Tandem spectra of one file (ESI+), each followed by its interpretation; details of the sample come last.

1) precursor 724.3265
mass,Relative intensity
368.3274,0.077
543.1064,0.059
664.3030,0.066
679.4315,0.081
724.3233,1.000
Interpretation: C28H47N9NaO12+; most likely C28H47N9O12 as [M+Na]+. No structure assigned. Class: Carboxylic acids and derivatives. This ion alone may not settle the call. Estimated probability 0.88. Observed at 4.4 min.
Peak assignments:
m/z 368.3274 C21H42N3O2+
m/z 664.3030 C26H43N9NaO10+ (loss of C2H4O2)
m/z 724.3233 C28H47N9NaO12+ (precursor)

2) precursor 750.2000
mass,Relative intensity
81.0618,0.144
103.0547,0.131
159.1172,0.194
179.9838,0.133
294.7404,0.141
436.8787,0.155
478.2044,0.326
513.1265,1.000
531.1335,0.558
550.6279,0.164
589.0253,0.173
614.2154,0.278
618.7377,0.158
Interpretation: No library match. No formula scored well. Low-mass fragments fit 159.1172 C12H15+, 103.0547 C8H7+. Observed at 7.4 min.

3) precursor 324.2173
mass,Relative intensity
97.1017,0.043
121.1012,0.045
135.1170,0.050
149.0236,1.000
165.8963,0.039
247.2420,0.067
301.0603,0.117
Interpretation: Likely Dipentyl phthalate, CCCCCOC(=O)c1ccccc1C(=O)OCCCCC or a close isomer (C18H26O4, [M+NH4]+). Estimated probability 0.82. Observed at 8.2 min.
Peak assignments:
m/z 97.1017 C7H13+
m/z 121.1012 C9H13+
m/z 135.1170 C10H15+
m/z 149.0236 C8H5O3+
Candidates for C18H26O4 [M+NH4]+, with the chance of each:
11% 1-O-butyl 2-O-hexyl benzene-1,2-dicarboxylate, CCCCCCOC(=O)c1ccccc1C(=O)OCCCC
3% Dipentyl phthalate, CCCCCOC(=O)c1ccccc1C(=O)OCCCCC
86% other

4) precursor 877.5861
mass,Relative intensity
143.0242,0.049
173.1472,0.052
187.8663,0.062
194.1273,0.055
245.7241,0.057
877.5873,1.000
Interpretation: Best ion formula, uncertain: C44H86NaO15+. This ion alone may not settle the call. Observed at 9.0 min.

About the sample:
Acquired on: Q Exactive
Run type: standard
Material: siderophore standard mixture
Dose: 100 uM iron
Data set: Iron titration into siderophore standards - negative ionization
